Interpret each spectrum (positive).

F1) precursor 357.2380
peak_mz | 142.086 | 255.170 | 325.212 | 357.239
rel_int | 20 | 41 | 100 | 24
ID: C18H33N2O5+; most likely C18H32N2O5 as [M+H]+. No structure assigned. Confidence 0.72. Retention 9.8 min.
Fragment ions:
  142.086 = C7H12NO2+
  255.170 = C13H23N2O3+ loss of C5H10O2
  325.212 = C17H29N2O4+ loss of CH4O
  357.239 = C18H33N2O5+ (precursor)

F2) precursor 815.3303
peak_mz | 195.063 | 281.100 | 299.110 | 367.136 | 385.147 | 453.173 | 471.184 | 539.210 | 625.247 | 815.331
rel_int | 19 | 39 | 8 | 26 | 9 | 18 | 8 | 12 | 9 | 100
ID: Likely CC(O)CC(=O)OC(C)CC(=O)OC(C)CC(=O)OC(C)CC(=O)OC(C)CC(=O)OC(C)CC(=O)OC(C)CC(=O)OC(C)CC(=O)OC(C)CC(=O)O (C36H56O19, [M+Na]+). Likely class: Carboxylic acids and derivatives. Confidence 0.78. Retention 9.6 min.
Fragment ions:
  195.063 = C8H12NaO4+
  281.100 = C12H18NaO6+
  299.110 = C12H20NaO7+
  367.136 = C16H24NaO8+
  385.147 = C16H26NaO9+
  453.173 = C20H30NaO10+
  471.184 = C20H32NaO11+
  539.210 = C24H36NaO12+
  625.247 = C28H42NaO14+ loss of C8H14O5
  815.331 = C36H56NaO19+ (precursor)
Candidates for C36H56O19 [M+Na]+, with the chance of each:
  78% CC(O)CC(=O)OC(C)CC(=O)OC(C)CC(=O)OC(C)CC(=O)OC(C)CC(=O)OC(C)CC(=O)OC(C)CC(=O)OC(C)CC(=O)OC(C)CC(=O)O
  22% other

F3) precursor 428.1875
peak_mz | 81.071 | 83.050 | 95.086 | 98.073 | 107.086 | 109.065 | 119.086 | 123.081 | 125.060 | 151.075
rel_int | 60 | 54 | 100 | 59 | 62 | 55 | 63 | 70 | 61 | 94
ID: By mass alone: 125.060 C7H9O2+, 119.086 C9H11+, 109.065 C7H9O+, 107.086 C8H11+, 95.086 C7H11+, 83.050 C5H7O+, 81.071 C6H9+. Retention 9.5 min.

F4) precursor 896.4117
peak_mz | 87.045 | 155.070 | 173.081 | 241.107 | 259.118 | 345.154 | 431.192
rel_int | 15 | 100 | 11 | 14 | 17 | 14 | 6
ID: Likely CC(O)CC(=O)OC(C)CC(=O)OC(C)CC(=O)OC(C)CC(=O)OC(C)CC(=O)OC(C)CC(=O)OC(C)CC(=O)OC(C)CC(=O)OC(C)CC(=O)OC(C)CC(=O)O (C40H62O21, [M+NH4]+). Likely class: Carboxylic acids and derivatives. Confidence 0.71. Retention 9.8 min.
Fragment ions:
  87.045 = C4H7O2+
  155.070 = C8H11O3+
  173.081 = C8H13O4+
  241.107 = C12H17O5+
  259.118 = C12H19O6+
  345.154 = C16H25O8+
  431.192 = C20H31O10+
Candidates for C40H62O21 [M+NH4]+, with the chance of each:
  71% CC(O)CC(=O)OC(C)CC(=O)OC(C)CC(=O)OC(C)CC(=O)OC(C)CC(=O)OC(C)CC(=O)OC(C)CC(=O)OC(C)CC(=O)OC(C)CC(=O)OC(C)CC(=O)O
  29% other

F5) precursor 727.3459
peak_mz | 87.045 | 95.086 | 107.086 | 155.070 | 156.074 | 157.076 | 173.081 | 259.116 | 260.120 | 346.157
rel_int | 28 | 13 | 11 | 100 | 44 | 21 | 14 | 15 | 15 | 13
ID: By mass alone: 155.070 C8H11O3+, 107.086 C8H11+, 95.086 C7H11+, 87.045 C4H7O2+. Retention 9.4 min.

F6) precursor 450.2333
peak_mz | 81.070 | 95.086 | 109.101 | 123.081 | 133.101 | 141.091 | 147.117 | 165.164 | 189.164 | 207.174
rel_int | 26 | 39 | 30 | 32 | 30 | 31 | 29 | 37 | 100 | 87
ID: Tentative composition C20H36NO10+. Confidence 0.65. Retention 8.9 min.
Fragment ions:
  81.070 = C6H9+
  95.086 = C7H11+
  109.101 = C8H13+
  141.091 = C8H13O2+
  147.117 = C11H15+
  165.164 = C12H21+
  189.164 = C14H21+
  207.174 = C14H23O+

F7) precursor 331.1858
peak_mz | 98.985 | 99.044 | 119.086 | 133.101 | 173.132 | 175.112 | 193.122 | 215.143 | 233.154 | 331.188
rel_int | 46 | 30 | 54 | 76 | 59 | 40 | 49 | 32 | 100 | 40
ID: Tentative composition C15H27N2O6+. Another ion of the same compound would help confirm this. Confidence 0.62. Retention 9.4 min.
Fragment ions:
  99.044 = C5H7O2+
  119.086 = C9H11+
  173.132 = C13H17+ loss of C2H10N2O6
  175.112 = C12H15O+ loss of C3H12N2O5
  193.122 = C12H17O2+ loss of C3H10N2O4
  331.188 = C15H27N2O6+ (precursor)

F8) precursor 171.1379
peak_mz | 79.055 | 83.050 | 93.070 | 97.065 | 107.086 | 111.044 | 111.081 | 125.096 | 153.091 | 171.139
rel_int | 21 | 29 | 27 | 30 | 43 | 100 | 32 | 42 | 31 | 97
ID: C10H19O2+; most likely C10H18O2 as [M+H]+. No structure assigned. Confidence 0.95. Retention 9.0 min.
Fragment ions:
  79.055 = C6H7+ loss of C4H12O2
  83.050 = C5H7O+ loss of C5H12O
  93.070 = C7H9+ loss of C3H10O2
  97.065 = C6H9O+ loss of C4H10O
  107.086 = C8H11+ loss of C2H8O2
  111.081 = C7H11O+ loss of C3H8O
  125.096 = C8H13O+ loss of C2H6O
  171.139 = C10H19O2+ (precursor)

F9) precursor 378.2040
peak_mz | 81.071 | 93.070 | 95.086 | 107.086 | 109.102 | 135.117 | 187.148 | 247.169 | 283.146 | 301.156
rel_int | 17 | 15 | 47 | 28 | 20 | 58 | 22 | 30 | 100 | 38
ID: By mass alone: 135.117 C10H15+, 109.102 C8H13+, 107.086 C8H11+, 95.086 C7H11+, 93.070 C7H9+, 81.071 C6H9+. Formula candidates: C17H33NO6P+ (score 0.13, explains 100%). Retention 9.6 min.

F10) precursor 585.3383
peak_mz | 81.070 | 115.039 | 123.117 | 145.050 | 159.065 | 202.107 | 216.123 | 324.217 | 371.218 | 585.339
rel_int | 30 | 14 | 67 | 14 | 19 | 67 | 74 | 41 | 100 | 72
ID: Tentative composition C29H49N2O10+. Confidence 0.58. Retention 8.9 min.
Fragment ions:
  81.070 = C6H9+
  115.039 = C5H7O3+
  123.117 = C9H15+
  145.050 = C6H9O4+
  159.065 = C7H11O4+
  202.107 = C9H16NO4+
  216.123 = C10H18NO4+
  324.217 = C18H30NO4+
  371.218 = C18H31N2O6+
  585.339 = C29H49N2O10+ (precursor)

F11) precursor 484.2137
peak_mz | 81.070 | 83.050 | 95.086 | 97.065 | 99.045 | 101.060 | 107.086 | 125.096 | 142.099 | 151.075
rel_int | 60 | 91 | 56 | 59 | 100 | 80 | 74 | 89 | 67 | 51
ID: Formula candidates: C18H34N3O12+ (score 0.61, explains 100%). Assuming C18H34N3O12+: fragments: 151.075 C9H11O2+, 125.096 C8H13O+, 107.086 C8H11+, 101.060 C5H9O2+, 99.045 C5H7O2+, 97.065 C6H9O+, 95.086 C7H11+, 83.050 C5H7O+, 81.070 C6H9+. Retention 9.2 min.

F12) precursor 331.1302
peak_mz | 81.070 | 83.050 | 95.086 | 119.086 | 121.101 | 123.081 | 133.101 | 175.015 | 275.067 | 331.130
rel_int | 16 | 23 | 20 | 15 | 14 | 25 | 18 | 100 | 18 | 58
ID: Tentative composition C12H24N2NaO5S+. This spectrum alone may not be enough to confirm it. Confidence 0.69. Retention 9.5 min.
Fragment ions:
  81.070 = C6H9+
  83.050 = C5H7O+
  95.086 = C7H11+
  119.086 = C9H11+
  275.067 = C8H16N2NaO5S+ loss of C4H8
  331.130 = C12H24N2NaO5S+ (precursor)

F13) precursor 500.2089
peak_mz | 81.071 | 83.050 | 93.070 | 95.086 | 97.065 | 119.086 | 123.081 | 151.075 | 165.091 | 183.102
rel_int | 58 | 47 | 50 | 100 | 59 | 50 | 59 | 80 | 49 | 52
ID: By mass alone: 119.086 C9H11+, 97.065 C6H9O+, 95.086 C7H11+, 93.070 C7H9+, 83.050 C5H7O+, 81.071 C6H9+. Retention 9.4 min.

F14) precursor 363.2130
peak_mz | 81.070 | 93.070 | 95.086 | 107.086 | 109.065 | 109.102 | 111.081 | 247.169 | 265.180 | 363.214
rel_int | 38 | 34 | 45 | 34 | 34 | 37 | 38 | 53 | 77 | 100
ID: By mass alone: 111.081 C7H11O+, 109.102 C8H13+, 109.065 C7H9O+, 107.086 C8H11+, 95.086 C7H11+, 93.070 C7H9+, 81.070 C6H9+. Formula candidates: C16H31N2O7+ (score 0.12, explains 86%). Retention 9.1 min.

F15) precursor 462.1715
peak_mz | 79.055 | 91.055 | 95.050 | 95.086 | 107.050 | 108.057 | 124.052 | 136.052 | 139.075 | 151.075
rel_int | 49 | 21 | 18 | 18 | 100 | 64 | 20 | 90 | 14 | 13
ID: By mass alone: 107.050 C7H7O+, 95.086 C7H11+, 95.050 C6H7O+, 91.055 C7H7+, 79.055 C6H7+. Formula candidates: C18H28N3O11+ (score 0.39, explains 100%). Retention 9.6 min.

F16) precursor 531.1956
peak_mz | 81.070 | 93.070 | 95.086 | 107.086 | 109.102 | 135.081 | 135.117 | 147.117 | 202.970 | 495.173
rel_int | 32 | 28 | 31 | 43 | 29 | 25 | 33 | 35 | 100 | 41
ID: By mass alone: 147.117 C11H15+, 135.117 C10H15+, 109.102 C8H13+, 107.086 C8H11+, 95.086 C7H11+, 93.070 C7H9+, 81.070 C6H9+. Retention 9.2 min.

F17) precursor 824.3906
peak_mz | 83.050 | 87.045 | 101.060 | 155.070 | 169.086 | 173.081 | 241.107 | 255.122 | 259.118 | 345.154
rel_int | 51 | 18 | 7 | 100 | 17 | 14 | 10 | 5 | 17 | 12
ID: C37H62NO19+; most likely C37H58O19 as [M+NH4]+. No structure assigned. Confidence 0.81. Retention 9.8 min.
Fragment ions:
  83.050 = C5H7O+
  87.045 = C4H7O2+
  101.060 = C5H9O2+
  155.070 = C8H11O3+
  169.086 = C9H13O3+
  173.081 = C8H13O4+
  241.107 = C12H17O5+
  259.118 = C12H19O6+
  345.154 = C16H25O8+
Candidates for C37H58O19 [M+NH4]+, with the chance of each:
  11% COC(=O)CC(C)OC(=O)CC(C)OC(=O)CC(C)OC(=O)CC(C)OC(=O)CC(C)OC(=O)CC(C)OC(=O)CC(C)OC(=O)CC(C)OC(=O)CC(C)O (in silico)
  89% other

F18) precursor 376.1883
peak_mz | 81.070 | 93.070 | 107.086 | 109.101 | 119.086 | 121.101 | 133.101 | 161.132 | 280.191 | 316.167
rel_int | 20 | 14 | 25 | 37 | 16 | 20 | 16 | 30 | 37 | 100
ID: Neutral losses: C2H4O2 to 316.167. By mass alone: 161.132 C12H17+, 119.086 C9H11+, 109.101 C8H13+, 107.086 C8H11+, 93.070 C7H9+, 81.070 C6H9+. Formula candidates: C17H31NO6P+ (score 0.11, explains 100%). Retention 9.3 min.

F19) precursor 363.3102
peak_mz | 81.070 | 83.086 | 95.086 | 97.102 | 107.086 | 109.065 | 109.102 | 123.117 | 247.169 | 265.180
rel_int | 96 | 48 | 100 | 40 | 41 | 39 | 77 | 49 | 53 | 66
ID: Formula candidates: C20H43O5+ (score 0.70, explains 88%). If right, neutral C20H42O5, [M+H]+. Assuming C20H43O5+: fragments: 123.117 C9H15+, 109.102 C8H13+, 109.065 C7H9O+, 107.086 C8H11+, 97.102 C7H13+, 95.086 C7H11+, 83.086 C6H11+, 81.070 C6H9+. Retention 9.4 min.

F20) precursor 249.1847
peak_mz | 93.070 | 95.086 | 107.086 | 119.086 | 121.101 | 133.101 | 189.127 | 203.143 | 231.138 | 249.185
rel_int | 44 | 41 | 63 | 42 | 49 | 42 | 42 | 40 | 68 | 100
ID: The ion is C16H25O2+. Confidence 1.00. Retention 9.4 min.
Fragment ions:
  93.070 = C7H9+ loss of C9H16O2
  95.086 = C7H11+ loss of C9H14O2
  107.086 = C8H11+ loss of C8H14O2
  119.086 = C9H11+ loss of C7H14O2
  189.127 = C13H17O+ loss of C3H8O
  203.143 = C14H19O+ loss of C2H6O
  249.185 = C16H25O2+ (precursor)

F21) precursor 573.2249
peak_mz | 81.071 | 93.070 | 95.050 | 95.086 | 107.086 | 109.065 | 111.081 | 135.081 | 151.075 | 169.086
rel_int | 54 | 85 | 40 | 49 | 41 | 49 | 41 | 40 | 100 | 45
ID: By mass alone: 111.081 C7H11O+, 109.065 C7H9O+, 107.086 C8H11+, 95.086 C7H11+, 95.050 C6H7O+, 93.070 C7H9+, 81.071 C6H9+. Formula candidates: C20H37N4O15+ (score 0.23, explains 100%). Retention 9.5 min.

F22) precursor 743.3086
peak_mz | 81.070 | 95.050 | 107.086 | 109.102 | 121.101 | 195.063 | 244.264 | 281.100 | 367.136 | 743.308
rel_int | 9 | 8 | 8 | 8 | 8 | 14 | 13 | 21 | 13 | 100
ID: C33H52NaO17+; most likely C33H52O17 as [M+Na]+. No structure assigned. This scan alone may not settle the call. Confidence 0.84. Retention 9.6 min.
Fragment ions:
  81.070 = C6H9+
  95.050 = C6H7O+
  107.086 = C8H11+
  109.102 = C8H13+
  195.063 = C8H12NaO4+
  281.100 = C12H18NaO6+
  367.136 = C16H24NaO8+
  743.308 = C33H52NaO17+ (precursor)
Candidates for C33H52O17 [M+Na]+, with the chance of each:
  13% COC(=O)CC(C)OC(=O)CC(C)OC(=O)CC(C)OC(=O)CC(C)OC(=O)CC(C)OC(=O)CC(C)OC(=O)CC(C)OC(=O)CC(C)O (in silico)
  87% other

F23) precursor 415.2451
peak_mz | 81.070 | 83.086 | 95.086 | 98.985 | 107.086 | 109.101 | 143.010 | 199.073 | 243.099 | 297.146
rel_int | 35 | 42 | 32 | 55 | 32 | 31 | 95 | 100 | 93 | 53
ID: [M+H]+ of C18H39O8P; best candidate, uncertain: bis(2-butoxyethyl) 2-(3-hydroxybutoxy)ethyl phosphate, CCCCOCCOP(=O)(OCCOCCCC)OCCOCCC(C)O. Confidence 0.55. Retention 9.0 min.
Fragment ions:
  81.070 = C6H9+
  83.086 = C6H11+
  95.086 = C7H11+
  98.985 = H4O4P+
  107.086 = C8H11+
  109.101 = C8H13+
  143.010 = C2H8O5P+
  199.073 = C6H16O5P+
  243.099 = C8H20O6P+ loss of C10H20O2
  297.146 = C12H26O6P+ loss of C6H14O2
Candidates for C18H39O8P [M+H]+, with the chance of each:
  55% bis(2-butoxyethyl) 2-(3-hydroxybutoxy)ethyl phosphate, CCCCOCCOP(=O)(OCCOCCCC)OCCOCCC(C)O
  10% bis(2-butoxyethyl) 2-(4-hydroxybutoxy)ethyl phosphate, CCCCOCCOP(=O)(OCCOCCCC)OCCOCCCCO
  5% bis(2-butoxyethyl) 2-(1-hydroxybutoxy)ethyl phosphate, CCCCOCCOP(=O)(OCCOCCCC)OCCOC(O)CCC
  4% bis(2-butoxyethyl) 2-(2-hydroxybutoxy)ethyl phosphate, CCCCOCCOP(=O)(OCCOCCCC)OCCOCC(O)CC (in silico)
  26% other

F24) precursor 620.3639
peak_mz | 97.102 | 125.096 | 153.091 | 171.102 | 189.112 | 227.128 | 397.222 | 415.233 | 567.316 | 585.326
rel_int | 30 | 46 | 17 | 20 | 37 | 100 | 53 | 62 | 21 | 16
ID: Tentative composition C30H54NO12+. Retention 9.6 min.
Fragment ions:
  97.102 = C7H13+
  125.096 = C8H13O+
  153.091 = C9H13O2+
  171.102 = C9H15O3+
  189.112 = C9H17O4+
  227.128 = C12H19O4+
  397.222 = C21H33O7+
  415.233 = C21H35O8+
  567.316 = C30H47O10+ loss of 2 H2O + NH3
  585.326 = C30H49O11+ loss of H2O + NH3

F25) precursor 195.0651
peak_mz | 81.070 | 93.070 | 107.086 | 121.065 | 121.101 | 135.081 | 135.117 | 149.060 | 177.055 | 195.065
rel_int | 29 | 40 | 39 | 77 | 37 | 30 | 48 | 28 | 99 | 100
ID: C10H11O4+; most likely C10H10O4 as [M+H]+. No structure assigned. Confidence 0.82. Retention 8.8 min.
Fragment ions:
  81.070 = C6H9+ loss of C4H2O4
  93.070 = C7H9+ loss of C3H2O4
  107.086 = C8H11+ loss of C2O4
  121.065 = C8H9O+ loss of C2H2O3
  149.060 = C9H9O2+ loss of CH2O2
  177.055 = C10H9O3+ loss of H2O
  195.065 = C10H11O4+ (precursor)

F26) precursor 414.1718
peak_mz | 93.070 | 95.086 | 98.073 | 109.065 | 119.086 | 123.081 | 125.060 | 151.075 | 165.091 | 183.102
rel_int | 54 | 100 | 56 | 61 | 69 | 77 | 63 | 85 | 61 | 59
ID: By mass alone: 125.060 C7H9O2+, 119.086 C9H11+, 109.065 C7H9O+, 95.086 C7H11+, 93.070 C7H9+. Formula candidates: C23H25FNO5+ (score 0.22, explains 100%). Retention 9.1 min.

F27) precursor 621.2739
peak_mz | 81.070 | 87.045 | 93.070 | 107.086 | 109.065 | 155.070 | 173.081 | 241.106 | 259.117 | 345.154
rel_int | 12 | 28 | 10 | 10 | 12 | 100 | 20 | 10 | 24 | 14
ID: Formula candidates: C28H45O15+ (score 0.61, explains 96%); C26H46NaO15+ (score 0.08, explains 96%). If right, neutral C28H44O15, [M+H]+. Assuming C28H45O15+: fragments: 345.154 C16H25O8+, 259.117 C12H19O6+, 173.081 C8H13O4+, 155.070 C8H11O3+, 109.065 C7H9O+, 107.086 C8H11+, 93.070 C7H9+, 87.045 C4H7O2+, 81.070 C6H9+. Retention 8.9 min.

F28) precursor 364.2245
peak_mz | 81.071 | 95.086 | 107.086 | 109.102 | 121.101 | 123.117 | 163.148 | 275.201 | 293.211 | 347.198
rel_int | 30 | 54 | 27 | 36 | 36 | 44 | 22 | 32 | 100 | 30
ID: Neutral losses: NH3 to 347.198. By mass alone: 163.148 C12H19+, 123.117 C9H15+, 109.102 C8H13+, 107.086 C8H11+, 95.086 C7H11+, 81.071 C6H9+. Formula candidates: C22H31NNaO2+ (score 0.10, explains 100%). Retention 9.3 min.

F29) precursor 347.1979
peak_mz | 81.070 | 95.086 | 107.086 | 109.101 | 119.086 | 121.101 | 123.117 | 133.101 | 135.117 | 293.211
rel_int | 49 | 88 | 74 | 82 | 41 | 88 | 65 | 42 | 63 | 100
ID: The ion is C22H28NaO2+. May be an in-source fragment. Confidence 0.92. Retention 9.3 min.
Fragment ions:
  81.070 = C6H9+
  95.086 = C7H11+
  107.086 = C8H11+
  109.101 = C8H13+
  119.086 = C9H11+
  123.117 = C9H15+
  135.117 = C10H15+

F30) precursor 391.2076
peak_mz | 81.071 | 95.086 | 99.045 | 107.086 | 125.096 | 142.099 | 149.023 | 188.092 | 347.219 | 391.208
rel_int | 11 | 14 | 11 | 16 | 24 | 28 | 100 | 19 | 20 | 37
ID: Neutral losses: CO2 to 347.219. By mass alone: 125.096 C8H13O+, 107.086 C8H11+, 99.045 C5H7O2+, 95.086 C7H11+, 81.071 C6H9+. Retention 8.9 min.

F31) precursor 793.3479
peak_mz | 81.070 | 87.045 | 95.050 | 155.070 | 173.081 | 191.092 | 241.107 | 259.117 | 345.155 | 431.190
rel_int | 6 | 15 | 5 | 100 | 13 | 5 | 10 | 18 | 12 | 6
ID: [M+H]+ of C36H56O19; best candidate, uncertain: CC(O)CC(=O)OC(C)CC(=O)OC(C)CC(=O)OC(C)CC(=O)OC(C)CC(=O)OC(C)CC(=O)OC(C)CC(=O)OC(C)CC(=O)OC(C)CC(=O)O. Likely class: Carboxylic acids and derivatives. Confidence 0.53. Retention 9.7 min.
Fragment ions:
  81.070 = C6H9+
  87.045 = C4H7O2+
  95.050 = C6H7O+
  155.070 = C8H11O3+
  173.081 = C8H13O4+
  191.092 = C8H15O5+
  241.107 = C12H17O5+
  259.117 = C12H19O6+
  345.155 = C16H25O8+
Candidates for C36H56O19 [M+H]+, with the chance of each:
  53% CC(O)CC(=O)OC(C)CC(=O)OC(C)CC(=O)OC(C)CC(=O)OC(C)CC(=O)OC(C)CC(=O)OC(C)CC(=O)OC(C)CC(=O)OC(C)CC(=O)O
  47% other

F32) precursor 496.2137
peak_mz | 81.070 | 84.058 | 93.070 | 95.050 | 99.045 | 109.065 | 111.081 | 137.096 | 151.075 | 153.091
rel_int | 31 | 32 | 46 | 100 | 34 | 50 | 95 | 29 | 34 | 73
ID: By mass alone: 137.096 C9H13O+, 111.081 C7H11O+, 109.065 C7H9O+, 99.045 C5H7O2+, 95.050 C6H7O+, 93.070 C7H9+, 81.070 C6H9+. Retention 9.3 min.

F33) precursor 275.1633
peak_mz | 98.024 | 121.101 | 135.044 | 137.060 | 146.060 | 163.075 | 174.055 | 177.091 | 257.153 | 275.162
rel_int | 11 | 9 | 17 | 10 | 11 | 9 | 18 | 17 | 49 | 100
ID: Neutral losses: H2O to 257.153. Retention 8.7 min.

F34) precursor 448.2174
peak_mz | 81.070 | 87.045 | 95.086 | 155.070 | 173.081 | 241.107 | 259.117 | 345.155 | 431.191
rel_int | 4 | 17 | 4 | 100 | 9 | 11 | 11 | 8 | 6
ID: [M+NH4]+ of C20H30O10; best candidate, uncertain: CC1CC(=O)OC(C)CC(=O)OC(C)CC(=O)OC(C)CC(=O)OC(C)CC(=O)O1. Confidence 0.63. Retention 9.5 min.
Fragment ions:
  81.070 = C6H9+
  87.045 = C4H7O2+
  95.086 = C7H11+
  155.070 = C8H11O3+
  173.081 = C8H13O4+
  241.107 = C12H17O5+
  259.117 = C12H19O6+ loss of C8H15NO4
  345.155 = C16H25O8+ loss of C4H9NO2
  431.191 = C20H31O10+ loss of NH3
Candidates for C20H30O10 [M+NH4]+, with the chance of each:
  63% CC1CC(=O)OC(C)CC(=O)OC(C)CC(=O)OC(C)CC(=O)OC(C)CC(=O)O1
  3% CCC1OC(=O)C(CC)OC(=O)C(CC)OC(=O)C(CC)OC(=O)C(CC)OC1=O
  34% other

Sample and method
Species named by the depositors: Lingulodinium
Mass spectrometer: Q Exactive
Study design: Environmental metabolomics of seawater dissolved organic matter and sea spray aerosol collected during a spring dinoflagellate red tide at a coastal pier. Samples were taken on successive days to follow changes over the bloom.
Material: sea spray aerosol (PPL extracted)
Setting: coastal pier, red tide bloom
Method: positive mode
Project: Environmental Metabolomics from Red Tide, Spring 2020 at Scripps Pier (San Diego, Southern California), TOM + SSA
